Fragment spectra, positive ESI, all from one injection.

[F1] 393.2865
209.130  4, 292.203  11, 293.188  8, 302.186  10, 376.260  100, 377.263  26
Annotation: [M+NH4]+ of C21H33N3O3; best candidate, uncertain: CC(C)(C)C(=O)Nc1cc(NC(=O)C(C)(C)C)cc(NC(=O)C(C)(C)C)c1. Retention time: 4.4 min.
Candidates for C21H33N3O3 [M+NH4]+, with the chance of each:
CC(C)(C)C(=O)Nc1cc(NC(=O)C(C)(C)C)cc(NC(=O)C(C)(C)C)c1 (0.67)
N-[3,5-bis(2-methylbutanoylamino)phenyl]-2-methylbutanamide, CCC(C)C(=O)Nc1cc(NC(=O)C(C)CC)cc(NC(=O)C(C)CC)c1 (0.05)
not listed (0.28)
Peak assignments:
m/z 292.203 C16H26N3O2+
m/z 302.186 C19H26O3+•
m/z 376.260 C21H34N3O3+ (loss of NH3)

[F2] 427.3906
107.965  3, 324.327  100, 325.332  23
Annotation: Tentatively carboxymethyl-dimethyl-[3-(octadecanoylamino)propyl]azanium, CCCCCCCCCCCCCCCCCC(=O)NCCC[N+](C)(C)CC(=O)[O-] or a related isomer (C25H50N2O3, [M+H]+). A better scan would help confirm this. Retention time: 5.4 min.
Candidates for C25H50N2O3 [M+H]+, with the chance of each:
carboxymethyl-dimethyl-[3-(octadecanoylamino)propyl]azanium, CCCCCCCCCCCCCCCCCC(=O)NCCC[N+](C)(C)CC(=O)[O-] (0.54)
CC(C)CCCCCCCCCCCCCCC(=O)NCCC[N+](C)(C)CC(=O)[O-] (0.04)
not listed (0.42)
Peak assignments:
m/z 324.327 C21H42NO+

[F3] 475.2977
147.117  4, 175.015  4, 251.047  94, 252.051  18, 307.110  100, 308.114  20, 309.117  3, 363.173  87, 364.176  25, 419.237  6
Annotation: Likely formula C28H43O4P ([M+H]+, ion C28H44O4P+). Retention time: 5.7 min.
Candidates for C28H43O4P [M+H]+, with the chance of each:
bis(2,4-ditert-butylphenyl) hydrogen phosphate, CC(C)(C)c1ccc(OP(=O)(O)Oc2ccc(C(C)(C)C)cc2C(C)(C)C)c(C(C)(C)C)c1 (0.30)
bis(2,6-ditert-butylphenyl) hydrogen phosphate, CC(C)(C)c1cccc(C(C)(C)C)c1OP(=O)(O)Oc1c(C(C)(C)C)cccc1C(C)(C)C (0.07)
CC(C)(C)CC(C)(C)c1ccc(OP(=O)(O)Oc2ccc(C(C)(C)CC(C)(C)C)cc2)cc1 (0.04)
bis(3,5-ditert-butylphenyl) hydrogen phosphate, CC(C)(C)c1cc(OP(=O)(O)Oc2cc(C(C)(C)C)cc(C(C)(C)C)c2)cc(C(C)(C)C)c1 (0.03)
not listed (0.56)
Peak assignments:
m/z 175.015 C6H8O4P+
m/z 251.047 C12H12O4P+
m/z 307.110 C16H20O4P+
m/z 363.173 C20H28O4P+

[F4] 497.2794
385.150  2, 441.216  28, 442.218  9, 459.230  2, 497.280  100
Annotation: [M+H]+ of C24H40N4O5S; best candidate, uncertain: Cc1c(C)c(S(=O)(=O)NC(N)=NCCCC(N)C(=O)OC(C)(C)C)c(C)c2c1OC(C)(C)CC2. A better scan would help confirm this. Retention time: 5.7 min.
Candidates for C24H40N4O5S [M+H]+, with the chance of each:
Cc1c(C)c(S(=O)(=O)NC(N)=NCCCC(N)C(=O)OC(C)(C)C)c(C)c2c1OC(C)(C)CC2 (0.62)
not listed (0.38)
Peak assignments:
m/z 441.216 C20H33N4O5S+ (loss of C4H8)
m/z 497.280 precursor

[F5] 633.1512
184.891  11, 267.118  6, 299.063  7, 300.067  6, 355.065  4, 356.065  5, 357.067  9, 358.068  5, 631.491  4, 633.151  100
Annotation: Likely siloxane background ion. A better scan would help confirm this. Retention time: 6.5 min.

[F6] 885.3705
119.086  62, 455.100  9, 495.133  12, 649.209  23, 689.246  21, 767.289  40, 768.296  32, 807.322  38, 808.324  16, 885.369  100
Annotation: [M+H]+ of C53H58O8P2; best candidate, uncertain: CC(C)(c1ccccc1)c1ccc(OP2(=O)OCC3(CO2)COP(=O)(Oc2ccc(C(C)(C)c4ccccc4)cc2C(C)(C)c2ccccc2)OC3)c(C(C)(C)c2ccccc2)c1. Retention time: 6.6 min.
Candidates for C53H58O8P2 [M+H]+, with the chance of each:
CC(C)(c1ccccc1)c1ccc(OP2(=O)OCC3(CO2)COP(=O)(Oc2ccc(C(C)(C)c4ccccc4)cc2C(C)(C)c2ccccc2)OC3)c(C(C)(C)c2ccccc2)c1 (0.53)
not listed (0.47)
Peak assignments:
m/z 119.086 C9H11+
m/z 495.133 C23H29O8P2+
m/z 649.209 C42H35O3P2+
m/z 767.289 C44H49O8P2+
m/z 768.296 C44H50O8P2+•
m/z 807.322 C47H53O8P2+ (loss of C6H6)
m/z 885.369 precursor

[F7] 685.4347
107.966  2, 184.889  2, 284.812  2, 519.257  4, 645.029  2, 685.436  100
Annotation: Ion formula C42H63NaO4P+; adduct and structure open. Another ion of the same compound would help confirm this. Retention time: 6.7 min.

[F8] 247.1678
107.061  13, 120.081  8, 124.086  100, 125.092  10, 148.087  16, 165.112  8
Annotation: Best ion formula, uncertain: C12H19N6+. Retention time: 7.2 min.
Peak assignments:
m/z 107.061 C6H7N2+
m/z 124.086 C6H10N3+
m/z 148.087 C8H10N3+ (loss of C4H9N3)

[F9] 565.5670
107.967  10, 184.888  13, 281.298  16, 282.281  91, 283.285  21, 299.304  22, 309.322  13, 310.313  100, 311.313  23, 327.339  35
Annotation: Best ion formula, uncertain: C36H73N2O2+. The call may need more than this one scan. Retention time: 7.2 min.

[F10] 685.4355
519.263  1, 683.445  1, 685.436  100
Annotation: Likely siloxane background ion. A better scan would help confirm this. Retention time: 7.3 min.

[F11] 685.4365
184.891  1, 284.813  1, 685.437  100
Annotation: Likely siloxane background ion. A better scan would help confirm this. Retention time: 7.4 min.

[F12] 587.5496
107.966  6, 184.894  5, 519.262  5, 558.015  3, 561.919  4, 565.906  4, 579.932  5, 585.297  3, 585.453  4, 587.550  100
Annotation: Likely inorganic or metal-containing ion. A better scan would help confirm this. Retention time: 7.6 min.

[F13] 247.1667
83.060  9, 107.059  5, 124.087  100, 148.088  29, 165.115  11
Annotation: Best ion formula, uncertain: C12H19N6+. Retention time: 7.8 min.
Peak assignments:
m/z 83.060 C4H7N2+
m/z 124.087 C6H10N3+
m/z 148.088 C8H10N3+ (loss of C4H9N3)

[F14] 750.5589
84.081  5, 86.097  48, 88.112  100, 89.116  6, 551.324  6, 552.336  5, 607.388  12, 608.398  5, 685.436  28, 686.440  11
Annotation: Low-mass fragments fit 88.112 C5H14N+, 86.097 C5H12N+, 84.081 C5H10N+. Retention time: 8.1 min.

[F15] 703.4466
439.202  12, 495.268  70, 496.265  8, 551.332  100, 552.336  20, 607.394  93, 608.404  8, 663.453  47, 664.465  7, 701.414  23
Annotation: Best ion formula, uncertain: C42H65NaO5P+. Retention time: 8.4 min.
Peak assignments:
m/z 495.268 C30H40O4P+
m/z 607.394 C38H56O4P+ (loss of C4H9NaO)

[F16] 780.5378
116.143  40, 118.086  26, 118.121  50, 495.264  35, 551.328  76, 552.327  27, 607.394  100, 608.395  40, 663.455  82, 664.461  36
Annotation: Low-mass fragments fit 118.086 C5H12NO2+, 116.143 C7H18N+. Retention time: 8.4 min.

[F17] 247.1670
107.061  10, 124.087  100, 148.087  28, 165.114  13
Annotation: Best ion formula, uncertain: C12H19N6+. Retention time: 9.4 min.
Peak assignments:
m/z 107.061 C6H7N2+
m/z 124.087 C6H10N3+
m/z 148.087 C8H10N3+ (loss of C4H9N3)
m/z 165.114 C8H13N4+ (loss of C4H6N2)

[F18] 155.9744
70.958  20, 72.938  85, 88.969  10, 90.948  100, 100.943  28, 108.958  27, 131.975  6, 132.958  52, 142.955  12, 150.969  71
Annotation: Likely inorganic or metal-containing ion. Retention time: 9.5 min.

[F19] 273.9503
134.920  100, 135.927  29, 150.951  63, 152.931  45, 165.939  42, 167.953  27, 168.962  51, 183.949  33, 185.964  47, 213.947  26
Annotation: Likely inorganic or metal-containing ion. Retention time: 9.6 min.

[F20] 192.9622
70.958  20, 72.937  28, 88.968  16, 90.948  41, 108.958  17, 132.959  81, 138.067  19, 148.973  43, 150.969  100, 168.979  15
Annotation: Likely inorganic or metal-containing ion. Retention time: 9.7 min.

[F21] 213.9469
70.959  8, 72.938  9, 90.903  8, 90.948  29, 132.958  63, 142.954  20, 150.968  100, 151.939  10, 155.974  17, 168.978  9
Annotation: Likely inorganic or metal-containing ion. Retention time: 9.7 min.

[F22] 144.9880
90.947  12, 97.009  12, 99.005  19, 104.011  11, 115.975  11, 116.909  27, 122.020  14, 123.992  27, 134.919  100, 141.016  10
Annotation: Likely inorganic or metal-containing ion. Retention time: 9.8 min.

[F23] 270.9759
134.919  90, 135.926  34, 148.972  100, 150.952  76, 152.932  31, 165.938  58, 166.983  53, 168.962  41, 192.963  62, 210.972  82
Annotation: Likely inorganic or metal-containing ion. Retention time: 9.8 min.

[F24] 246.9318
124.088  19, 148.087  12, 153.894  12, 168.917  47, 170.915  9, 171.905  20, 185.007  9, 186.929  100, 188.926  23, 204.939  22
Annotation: Likely inorganic or metal-containing ion. Retention time: 9.9 min.

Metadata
Source: Akkermansia muciniphila
Mass spectrometer: impact HD
Strain: ATCC BAA-835
Setting: anaerobic
Treatment: reference chemical compound mix
Medium: diluted BHI
Time: 48 h
Material: bacterial culture
Extract: methanol-water (1:1)
Data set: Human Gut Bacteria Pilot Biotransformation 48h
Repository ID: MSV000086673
